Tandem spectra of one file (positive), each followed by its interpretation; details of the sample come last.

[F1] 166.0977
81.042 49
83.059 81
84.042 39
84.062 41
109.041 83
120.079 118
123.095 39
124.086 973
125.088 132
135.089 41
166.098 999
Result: C8H12N3O+; most likely C8H11N3O as [M+H]+. No structure assigned. Retention time: 546 s.
Peaks: 83.059 = C4H7N2+ loss of C4H5NO; 109.041 = C5H5N2O+ loss of C3H7N; 124.086 = C6H10N3+ loss of C2H2O; 166.098 = C8H12N3O+ (precursor)
Candidates for C8H11N3O [M+H]+, with the chance of each: N-(2,4-diaminophenyl)acetamide, CC(=O)Nc1ccc(N)cc1N 6%; CC(=O)Nc1ccc(C)c(N)n1 (in silico) 5%; CC(=O)Nc1nc(N)ccc1C (in silico) 4%; CC(=O)Nc1cc(C)cc(N)n1 (in silico) 4%; none of these 81%

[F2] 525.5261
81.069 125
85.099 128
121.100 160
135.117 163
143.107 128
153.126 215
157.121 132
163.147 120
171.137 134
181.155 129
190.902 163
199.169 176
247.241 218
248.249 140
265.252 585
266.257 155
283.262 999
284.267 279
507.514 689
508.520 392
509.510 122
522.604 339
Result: Ion formula probably C34H69O3+. Another ion of the same compound would help confirm this. Retention time: 535 s.
Peaks: 81.069 = C6H9+; 121.100 = C9H13+; 135.117 = C10H15+; 143.107 = C8H15O2+; 157.121 = C9H17O2+; 163.147 = C12H19+; 171.137 = C10H19O2+; 199.169 = C12H23O2+; 247.241 = C18H31+; 265.252 = C18H33O+; 283.262 = C18H35O2+; 507.514 = C34H67O2+ loss of H2O

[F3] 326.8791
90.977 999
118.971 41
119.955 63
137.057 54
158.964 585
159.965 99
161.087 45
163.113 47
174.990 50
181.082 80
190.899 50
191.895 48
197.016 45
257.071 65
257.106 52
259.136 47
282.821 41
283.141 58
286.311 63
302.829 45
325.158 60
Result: Likely inorganic or metal-containing ion. Retention time: 557 s.

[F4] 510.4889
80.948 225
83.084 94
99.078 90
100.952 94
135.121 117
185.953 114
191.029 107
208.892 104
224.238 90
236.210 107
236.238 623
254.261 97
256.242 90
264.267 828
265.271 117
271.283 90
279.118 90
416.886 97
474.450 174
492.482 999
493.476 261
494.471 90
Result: C32H64NO3+; most likely C32H63NO3 as [M+H]+. No structure assigned. Class: Sphingolipids. Retention time: 550 s.
Peaks: 83.084 = C6H11+; 224.238 = C15H30N+; 236.238 = C16H30N+; 264.267 = C18H34N+; 492.482 = C32H62NO2+ loss of H2O

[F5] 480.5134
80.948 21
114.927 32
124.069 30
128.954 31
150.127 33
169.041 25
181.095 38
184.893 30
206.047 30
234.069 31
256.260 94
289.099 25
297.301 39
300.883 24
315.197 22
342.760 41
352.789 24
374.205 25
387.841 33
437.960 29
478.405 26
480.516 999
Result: Ion formula probably C32H66NO+. This scan alone may not settle the call. Retention time: 528 s.

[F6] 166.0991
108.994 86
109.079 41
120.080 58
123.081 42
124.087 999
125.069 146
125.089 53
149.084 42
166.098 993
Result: C8H12N3O+; most likely C8H11N3O as [M+H]+. No structure assigned. This scan alone may not settle the call. Retention time: 554 s.
Peaks: 124.087 = C6H10N3+ loss of C2H2O; 166.098 = C8H12N3O+ (precursor)
Candidates for C8H11N3O [M+H]+, with the chance of each: N-(2,5-dimethylpyrimidin-4-yl)acetamide, CC(=O)Nc1nc(C)ncc1C (in silico) 7%; CC(=O)Nc1cnc(C)nc1C (in silico) 3%; CC(=O)Nc1nc(C)cnc1C (in silico) 3%; none of these 87%

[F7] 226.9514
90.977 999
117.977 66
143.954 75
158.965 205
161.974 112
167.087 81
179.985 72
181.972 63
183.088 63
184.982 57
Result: Likely inorganic or metal-containing ion. Retention time: 539 s.

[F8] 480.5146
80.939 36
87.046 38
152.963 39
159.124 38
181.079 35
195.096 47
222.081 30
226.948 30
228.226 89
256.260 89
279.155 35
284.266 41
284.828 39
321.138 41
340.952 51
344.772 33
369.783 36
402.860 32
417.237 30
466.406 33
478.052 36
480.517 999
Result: Ion formula probably C32H66NO+. This scan alone may not settle the call. Retention time: 529 s.

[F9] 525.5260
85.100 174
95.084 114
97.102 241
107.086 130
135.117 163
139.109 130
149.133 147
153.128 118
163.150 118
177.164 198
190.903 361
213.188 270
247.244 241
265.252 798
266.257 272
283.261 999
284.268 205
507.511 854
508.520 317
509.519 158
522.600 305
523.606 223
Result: Ion formula probably C34H69O3+. Retention time: 534 s.
Peaks: 85.100 = C6H13+; 95.084 = C7H11+; 97.102 = C7H13+; 107.086 = C8H11+; 135.117 = C10H15+; 149.133 = C11H17+; 153.128 = C10H17O+; 163.150 = C12H19+; 177.164 = C13H21+; 247.244 = C18H31+; 265.252 = C18H33O+; 283.261 = C18H35O2+; 507.511 = C34H67O2+ loss of H2O

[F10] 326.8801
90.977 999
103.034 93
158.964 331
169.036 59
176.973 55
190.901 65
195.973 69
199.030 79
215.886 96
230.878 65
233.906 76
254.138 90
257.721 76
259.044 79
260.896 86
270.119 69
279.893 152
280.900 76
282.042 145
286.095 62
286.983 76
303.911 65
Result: Probably not a sample metabolite as such: salt cluster ion, C2H4O4Cl2F3Na3K+. This scan alone may not settle the call. Retention time: 547 s.

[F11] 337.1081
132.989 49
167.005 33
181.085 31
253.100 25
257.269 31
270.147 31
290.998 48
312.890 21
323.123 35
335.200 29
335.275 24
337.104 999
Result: Ion formula probably C18H18NaO5+. This scan alone may not settle the call. Retention time: 538 s.

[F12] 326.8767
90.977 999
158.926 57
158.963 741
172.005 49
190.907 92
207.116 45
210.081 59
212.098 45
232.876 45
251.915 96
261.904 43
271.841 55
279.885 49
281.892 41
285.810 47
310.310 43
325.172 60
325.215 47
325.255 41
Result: Likely inorganic or metal-containing ion. Retention time: 549 s.

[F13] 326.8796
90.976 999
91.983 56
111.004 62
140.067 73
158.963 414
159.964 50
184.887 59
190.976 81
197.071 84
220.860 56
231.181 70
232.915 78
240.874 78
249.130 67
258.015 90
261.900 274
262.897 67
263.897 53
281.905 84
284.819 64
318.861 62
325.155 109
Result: Probably not a sample metabolite as such: salt cluster ion, C2H4O4Cl2F3Na3K+. This scan alone may not settle the call. Retention time: 554 s.

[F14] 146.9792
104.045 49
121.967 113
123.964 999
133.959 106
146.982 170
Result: Likely inorganic or metal-containing ion. Retention time: 544 s.

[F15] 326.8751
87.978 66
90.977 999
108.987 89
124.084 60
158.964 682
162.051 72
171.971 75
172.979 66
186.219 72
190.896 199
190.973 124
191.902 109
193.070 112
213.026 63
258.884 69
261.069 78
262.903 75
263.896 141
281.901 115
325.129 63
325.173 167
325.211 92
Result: Likely inorganic or metal-containing ion. This scan alone may not settle the call. Retention time: 555 s.

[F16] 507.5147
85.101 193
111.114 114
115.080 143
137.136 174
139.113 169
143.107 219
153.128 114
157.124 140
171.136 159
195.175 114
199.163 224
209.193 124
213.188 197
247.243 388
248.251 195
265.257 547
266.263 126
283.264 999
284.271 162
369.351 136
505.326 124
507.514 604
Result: C34H67O2+; most likely C34H66O2 as [M+H]+. No structure assigned. This scan alone may not settle the call. Retention time: 531 s.
Peaks: 85.101 = C6H13+; 139.113 = C9H15O+; 143.107 = C8H15O2+; 153.128 = C10H17O+; 195.175 = C13H23O+; 247.243 = C18H31+; 283.264 = C18H35O2+; 507.514 = C34H67O2+ (precursor)
Candidates for C34H66O2 [M+H]+, with the chance of each: hexadecan-7-yl (Z)-octadec-9-enoate, CCCCCCCCC=CCCCCCCCC(=O)OC(CCCCCC)CCCCCCCCC 28%; 10-ethyltetradecan-7-yl (Z)-octadec-9-enoate, CCCCCCCCC=CCCCCCCCC(=O)OC(CCCCCC)CCC(CC)CCCC 9%; 1-O-hexadecyl (9Z)-octadecenoate, CCCCCCCCC=CCCCCCCCC(=O)OCCCCCCCCCCCCCCCC 6%; 13-methylpentadecyl (Z)-octadec-9-enoate, CCCCCCCCC=CCCCCCCCC(=O)OCCCCCCCCCCCCC(C)CC 3%; none of these 54%

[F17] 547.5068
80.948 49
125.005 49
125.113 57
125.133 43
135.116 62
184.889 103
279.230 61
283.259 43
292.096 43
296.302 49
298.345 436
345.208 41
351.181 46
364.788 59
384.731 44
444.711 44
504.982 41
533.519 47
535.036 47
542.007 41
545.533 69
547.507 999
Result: Ion formula probably C36H67O3+. Another ion of the same compound would help confirm this. Retention time: 534 s.

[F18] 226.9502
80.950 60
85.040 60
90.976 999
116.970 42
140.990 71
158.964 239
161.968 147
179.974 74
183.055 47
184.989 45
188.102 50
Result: Probably not a sample metabolite as such: salt cluster ion, C3H3O6Na4+. This scan alone may not settle the call. Retention time: 542 s.

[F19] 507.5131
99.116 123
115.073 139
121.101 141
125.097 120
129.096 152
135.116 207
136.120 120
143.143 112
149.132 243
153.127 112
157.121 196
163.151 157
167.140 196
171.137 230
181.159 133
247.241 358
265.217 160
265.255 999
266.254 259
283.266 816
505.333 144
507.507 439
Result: Ion formula probably C34H67O2+. Class: Fatty Acyls. Retention time: 533 s.
Peaks: 99.116 = C7H15+; 121.101 = C9H13+; 125.097 = C8H13O+; 135.116 = C10H15+; 143.143 = C9H19O+; 149.132 = C11H17+; 153.127 = C10H17O+; 157.121 = C9H17O2+; 171.137 = C10H19O2+; 181.159 = C12H21O+; 247.241 = C18H31+; 265.255 = C18H33O+; 283.266 = C18H35O2+

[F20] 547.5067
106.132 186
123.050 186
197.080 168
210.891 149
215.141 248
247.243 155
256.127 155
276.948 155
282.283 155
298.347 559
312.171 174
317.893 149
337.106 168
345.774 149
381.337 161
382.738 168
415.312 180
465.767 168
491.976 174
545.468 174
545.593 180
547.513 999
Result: Ion formula probably C36H67O3+. Another ion of the same compound would help confirm this. Much of the strong signal is not assigned to this ion. Retention time: 532 s.

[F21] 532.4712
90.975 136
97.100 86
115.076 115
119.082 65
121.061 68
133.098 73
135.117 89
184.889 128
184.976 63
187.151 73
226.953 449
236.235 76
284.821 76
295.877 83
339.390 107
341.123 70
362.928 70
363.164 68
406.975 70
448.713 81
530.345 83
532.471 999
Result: Ion formula C32H63NNaO3+; adduct and structure open. Another ion of the same compound would help confirm this. Retention time: 551 s.

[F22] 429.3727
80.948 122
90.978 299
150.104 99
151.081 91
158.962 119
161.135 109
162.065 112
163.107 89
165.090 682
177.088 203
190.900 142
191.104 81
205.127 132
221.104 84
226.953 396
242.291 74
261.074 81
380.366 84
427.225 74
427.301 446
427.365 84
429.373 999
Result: Ion formula probably C29H49O2+. Retention time: 546 s.

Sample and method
Sample origin: Homo sapiens
Instrument: impact
Preparation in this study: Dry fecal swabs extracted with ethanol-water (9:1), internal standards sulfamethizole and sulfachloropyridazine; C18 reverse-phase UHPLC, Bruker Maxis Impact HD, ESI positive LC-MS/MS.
This injection: method: C18 reverse phase, ESI positive, Maxis Impact HD; extract: ethanol-water (9:1); clinical group: healthy; time: day 0; material: feces
Title: Malawi Legume Study
MassIVE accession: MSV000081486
